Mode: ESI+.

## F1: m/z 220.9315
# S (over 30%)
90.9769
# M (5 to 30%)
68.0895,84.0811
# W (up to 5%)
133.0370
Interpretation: Reads as inorganic or metal-containing ion. A better scan would help confirm this. RT = 1.1 min

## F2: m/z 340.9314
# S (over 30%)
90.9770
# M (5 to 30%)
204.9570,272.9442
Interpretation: Reads as inorganic or metal-containing ion. RT = 1.1 min

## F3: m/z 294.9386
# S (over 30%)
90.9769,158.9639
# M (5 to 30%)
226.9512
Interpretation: Reads as inorganic or metal-containing ion. RT = 1.1 min

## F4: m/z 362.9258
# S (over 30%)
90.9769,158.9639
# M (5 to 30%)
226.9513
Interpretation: Likely salt cluster ion: C5H5O10Na6+. RT = 1.1 min

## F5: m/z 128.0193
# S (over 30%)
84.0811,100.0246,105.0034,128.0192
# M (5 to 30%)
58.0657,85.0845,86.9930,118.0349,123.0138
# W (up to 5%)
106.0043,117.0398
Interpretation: Likely magnesium adduct ion: MgC3H6NO3+. RT = 1.1 min

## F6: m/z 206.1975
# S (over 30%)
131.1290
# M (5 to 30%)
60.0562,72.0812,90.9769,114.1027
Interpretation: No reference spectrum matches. Ranked ion formulas (unconfirmed): C8H24N5O+ (score 0.16, explains 72%). Fragments with one fitting formula: 131.1290 C5H15N4+. RT = 1.1 min

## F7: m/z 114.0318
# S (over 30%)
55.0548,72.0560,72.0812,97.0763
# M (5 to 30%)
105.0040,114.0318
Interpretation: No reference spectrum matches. No formula scored well. RT = 1.1 min

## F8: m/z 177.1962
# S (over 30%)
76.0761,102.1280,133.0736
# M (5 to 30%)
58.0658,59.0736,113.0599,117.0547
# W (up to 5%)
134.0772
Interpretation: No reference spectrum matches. No formula scored well. Fragments with one fitting formula: 102.1280 C6H16N+, 76.0761 C3H10NO+. RT = 1.1 min

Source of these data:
Organism or sample type: Pavona decussata
MS platform: ThermoTM Q-ExactiveTM mass spectrometer
Preparation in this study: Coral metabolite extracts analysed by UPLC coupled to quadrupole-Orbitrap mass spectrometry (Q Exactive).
Material: coral
Project: Metabolomics of thermal stress-induced coral blenching
MassIVE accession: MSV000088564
